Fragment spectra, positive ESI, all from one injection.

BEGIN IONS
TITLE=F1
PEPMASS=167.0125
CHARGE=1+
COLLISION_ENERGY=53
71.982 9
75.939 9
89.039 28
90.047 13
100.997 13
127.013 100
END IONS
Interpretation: Probably not a sample metabolite as such: calcium adduct ion, CaC5H7N2O2+. This scan alone may not settle the call. Confidence 0.74. Retention 20.3 min.

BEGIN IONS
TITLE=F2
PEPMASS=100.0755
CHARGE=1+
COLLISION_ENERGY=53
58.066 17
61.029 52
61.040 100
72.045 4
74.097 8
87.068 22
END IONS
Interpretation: Composition C5H10NO+; not identified further. Much of the strong signal is not assigned to this ion. Retention 20.3 min.

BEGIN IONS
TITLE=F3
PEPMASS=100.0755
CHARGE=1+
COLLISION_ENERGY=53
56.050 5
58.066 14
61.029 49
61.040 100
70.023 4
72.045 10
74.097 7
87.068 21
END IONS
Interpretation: Composition C5H10NO+; not identified further. Much of the strong signal is not assigned to this ion. Retention 20.4 min.

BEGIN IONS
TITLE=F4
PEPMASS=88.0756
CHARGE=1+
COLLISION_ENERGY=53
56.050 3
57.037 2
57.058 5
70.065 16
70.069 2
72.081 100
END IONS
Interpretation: C4H10NO+; most likely C4H9NO as [M+H]+. No structure assigned. Retention 20.5 min.

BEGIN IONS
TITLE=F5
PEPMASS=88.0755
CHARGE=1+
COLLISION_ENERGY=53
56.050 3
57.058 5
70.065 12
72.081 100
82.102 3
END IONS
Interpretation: C4H10NO+; most likely C4H9NO as [M+H]+. No structure assigned. Retention 20.6 min.

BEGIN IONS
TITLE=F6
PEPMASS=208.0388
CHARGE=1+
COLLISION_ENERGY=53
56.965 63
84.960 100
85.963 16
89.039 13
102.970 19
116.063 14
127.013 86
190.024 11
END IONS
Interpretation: Reads as inorganic or metal-containing ion. Confidence 0.80. Retention 20.7 min.

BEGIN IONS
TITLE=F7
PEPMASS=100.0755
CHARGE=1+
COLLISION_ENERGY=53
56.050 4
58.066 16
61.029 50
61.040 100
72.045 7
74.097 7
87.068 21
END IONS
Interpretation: Composition C5H10NO+; not identified further. Much of the strong signal is not assigned to this ion. Retention 20.7 min.

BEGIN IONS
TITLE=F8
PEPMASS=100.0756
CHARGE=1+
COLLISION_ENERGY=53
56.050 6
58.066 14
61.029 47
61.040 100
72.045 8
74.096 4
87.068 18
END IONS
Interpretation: Composition C5H10NO+; not identified further. Much of the strong signal is not assigned to this ion. Retention 20.8 min.

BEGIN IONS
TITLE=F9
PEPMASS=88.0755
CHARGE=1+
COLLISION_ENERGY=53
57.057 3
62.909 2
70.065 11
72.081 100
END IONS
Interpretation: C4H10NO+; most likely C4H9NO as [M+H]+. No structure assigned. Retention 20.9 min.

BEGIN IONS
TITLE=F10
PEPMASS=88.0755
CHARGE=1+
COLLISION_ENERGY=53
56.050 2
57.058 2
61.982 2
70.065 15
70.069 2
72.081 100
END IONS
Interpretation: Composition C4H10NO+; not identified further. Retention 21.0 min.

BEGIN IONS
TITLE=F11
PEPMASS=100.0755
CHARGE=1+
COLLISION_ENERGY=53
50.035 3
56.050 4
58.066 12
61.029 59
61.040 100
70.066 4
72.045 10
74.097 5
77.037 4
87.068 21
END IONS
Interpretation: Composition C5H10NO+; not identified further. Much of the strong signal is not assigned to this ion. Retention 21.1 min.

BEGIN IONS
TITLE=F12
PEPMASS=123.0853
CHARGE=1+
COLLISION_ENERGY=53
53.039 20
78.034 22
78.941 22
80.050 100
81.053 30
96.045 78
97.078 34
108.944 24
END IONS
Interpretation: Not annotated. Retention 21.1 min.

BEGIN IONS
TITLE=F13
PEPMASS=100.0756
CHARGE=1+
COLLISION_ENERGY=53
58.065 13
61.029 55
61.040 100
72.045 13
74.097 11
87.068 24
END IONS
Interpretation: Composition C5H10NO+; not identified further. Much of the strong signal is not assigned to this ion. Retention 21.1 min.

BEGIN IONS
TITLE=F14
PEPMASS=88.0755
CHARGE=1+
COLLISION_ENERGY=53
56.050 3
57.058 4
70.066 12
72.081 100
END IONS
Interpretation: C4H10NO+; most likely C4H9NO as [M+H]+. No structure assigned. Retention 21.3 min.

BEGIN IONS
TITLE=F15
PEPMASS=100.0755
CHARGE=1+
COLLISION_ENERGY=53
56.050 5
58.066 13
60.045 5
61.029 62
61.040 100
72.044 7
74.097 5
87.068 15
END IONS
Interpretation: Composition C5H10NO+; not identified further. Much of the strong signal is not assigned to this ion. Retention 21.5 min.

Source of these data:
Sample origin: Rattus norvegicus
Acquired on: Thermo Q Exactive Orbitrap
Study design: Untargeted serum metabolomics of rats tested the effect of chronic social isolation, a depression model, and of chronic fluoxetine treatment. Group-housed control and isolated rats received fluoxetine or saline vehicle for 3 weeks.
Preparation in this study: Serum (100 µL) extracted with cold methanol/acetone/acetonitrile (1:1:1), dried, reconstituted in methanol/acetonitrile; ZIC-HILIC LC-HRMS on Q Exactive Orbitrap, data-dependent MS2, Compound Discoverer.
Dose: 15 mg/kg/day
Material: serum
Treatment: fluoxetine
Time: 3 weeks treatment
Health: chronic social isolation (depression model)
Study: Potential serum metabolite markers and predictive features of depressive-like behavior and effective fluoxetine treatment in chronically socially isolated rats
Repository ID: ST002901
